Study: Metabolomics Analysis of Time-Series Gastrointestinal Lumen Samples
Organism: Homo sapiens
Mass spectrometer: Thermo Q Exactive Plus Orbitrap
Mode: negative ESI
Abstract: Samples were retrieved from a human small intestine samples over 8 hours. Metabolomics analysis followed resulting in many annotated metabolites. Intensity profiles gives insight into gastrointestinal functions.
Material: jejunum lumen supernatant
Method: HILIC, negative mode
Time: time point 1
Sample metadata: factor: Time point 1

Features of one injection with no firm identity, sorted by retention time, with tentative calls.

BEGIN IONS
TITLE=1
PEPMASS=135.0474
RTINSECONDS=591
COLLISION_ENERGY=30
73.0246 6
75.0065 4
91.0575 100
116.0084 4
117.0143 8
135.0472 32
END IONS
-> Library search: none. Candidate ion formulas, none certain: C5H11O2S- 0.20. Precursor loses CO2 to 91.0575.

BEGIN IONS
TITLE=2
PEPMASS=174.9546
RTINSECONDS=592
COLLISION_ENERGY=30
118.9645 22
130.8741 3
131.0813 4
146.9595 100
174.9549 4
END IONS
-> Reads as calcium adduct ion (CaC3H3O6-).

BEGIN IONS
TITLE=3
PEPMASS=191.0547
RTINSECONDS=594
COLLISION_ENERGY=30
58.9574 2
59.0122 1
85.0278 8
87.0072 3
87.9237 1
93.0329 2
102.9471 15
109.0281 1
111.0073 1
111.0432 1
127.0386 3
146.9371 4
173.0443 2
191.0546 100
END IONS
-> The ion is C7H11O6-.

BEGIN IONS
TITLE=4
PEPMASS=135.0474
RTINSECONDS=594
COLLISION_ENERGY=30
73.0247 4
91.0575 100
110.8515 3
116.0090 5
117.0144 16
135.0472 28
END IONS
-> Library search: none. Candidate ion formulas, none certain: C5H11O2S- 0.21. Precursor loses CO2 to 91.0575.

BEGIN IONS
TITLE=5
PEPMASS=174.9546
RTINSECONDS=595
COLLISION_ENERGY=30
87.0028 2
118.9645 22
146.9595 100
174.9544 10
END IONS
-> Likely inorganic or metal-containing ion. A better scan would help confirm this.

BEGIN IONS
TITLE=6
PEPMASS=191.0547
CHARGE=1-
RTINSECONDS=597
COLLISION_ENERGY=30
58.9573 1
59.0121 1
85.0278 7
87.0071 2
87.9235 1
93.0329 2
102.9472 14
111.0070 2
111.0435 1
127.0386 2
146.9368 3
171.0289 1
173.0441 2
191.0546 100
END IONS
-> The ion is C7H11O6-.

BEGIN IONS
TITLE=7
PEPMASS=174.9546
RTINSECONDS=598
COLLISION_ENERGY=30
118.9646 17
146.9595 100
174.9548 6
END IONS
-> Likely inorganic or metal-containing ion. A better scan would help confirm this.

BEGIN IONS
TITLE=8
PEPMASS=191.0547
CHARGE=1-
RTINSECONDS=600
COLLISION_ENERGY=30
58.9574 1
59.0122 1 C2H3O2-
85.0278 8 C4H5O2-
87.0072 2 C3H3O3-
87.9237 1
93.0330 2 C6H5O- loss of CH6O5
102.9472 12
109.0277 1 C6H5O2- loss of CH6O4
111.0071 1 C5H3O3- loss of C2H8O3
111.0435 1 C6H7O2- loss of CH4O4
127.0385 3 C6H7O3- loss of CH2O2 + H2O
146.9370 3
173.0440 2 C7H9O5- loss of H2O
191.0546 100 C7H11O6- precursor
END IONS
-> The ion is C7H11O6-. Likely class: Organooxygen compounds.

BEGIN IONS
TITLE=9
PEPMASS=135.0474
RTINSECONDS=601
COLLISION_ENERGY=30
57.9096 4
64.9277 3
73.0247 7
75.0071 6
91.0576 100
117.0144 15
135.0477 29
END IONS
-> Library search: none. Candidate ion formulas, none certain: C5H11O2S- 0.11. Precursor loses CO2 to 91.0576.

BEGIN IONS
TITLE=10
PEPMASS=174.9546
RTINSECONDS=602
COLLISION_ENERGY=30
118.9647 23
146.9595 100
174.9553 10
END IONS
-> Likely inorganic or metal-containing ion. A better scan would help confirm this.

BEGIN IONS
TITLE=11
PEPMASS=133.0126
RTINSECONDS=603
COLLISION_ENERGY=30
71.0123 64 C3H3O2- loss of CH2O3
107.0800 17
115.0018 100 C4H3O4- loss of H2O
END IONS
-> Tentative composition C4H5O5-. The spectrum may be mixed.

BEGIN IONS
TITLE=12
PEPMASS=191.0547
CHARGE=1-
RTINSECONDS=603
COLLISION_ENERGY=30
57.0329 1 C3H5O-
58.9574 1
59.0122 1
85.0278 9 C4H5O2-
87.0071 5 C3H3O3-
87.9236 1
93.0329 3 C6H5O- loss of CH6O5
102.9472 9
111.0071 9 C5H3O3- loss of C2H8O3
111.0435 1 C6H7O2- loss of CH4O4
127.0386 2 C6H7O3- loss of CH2O2 + H2O
146.9370 3
173.0442 2 C7H9O5- loss of H2O
191.0546 100 C7H11O6- precursor
END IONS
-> The ion is C7H11O6-. Likely class: Organooxygen compounds.

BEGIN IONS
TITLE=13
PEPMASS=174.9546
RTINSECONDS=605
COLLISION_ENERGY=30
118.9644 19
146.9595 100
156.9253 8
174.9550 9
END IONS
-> Likely inorganic or metal-containing ion.

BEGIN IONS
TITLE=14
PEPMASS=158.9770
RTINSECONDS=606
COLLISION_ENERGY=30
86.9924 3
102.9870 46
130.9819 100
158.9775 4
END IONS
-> Reads as magnesium adduct ion (MgC3H3O6-).

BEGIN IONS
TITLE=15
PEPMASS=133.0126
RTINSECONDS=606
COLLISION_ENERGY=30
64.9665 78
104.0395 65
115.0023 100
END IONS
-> The ion is C4H5O5-. A better scan would help confirm this. The spectrum may be mixed.

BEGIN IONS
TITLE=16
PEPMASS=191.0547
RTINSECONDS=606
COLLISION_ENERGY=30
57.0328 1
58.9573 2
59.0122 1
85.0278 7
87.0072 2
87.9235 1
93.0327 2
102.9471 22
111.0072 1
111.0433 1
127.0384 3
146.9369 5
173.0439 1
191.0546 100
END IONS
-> The ion is C7H11O6-.
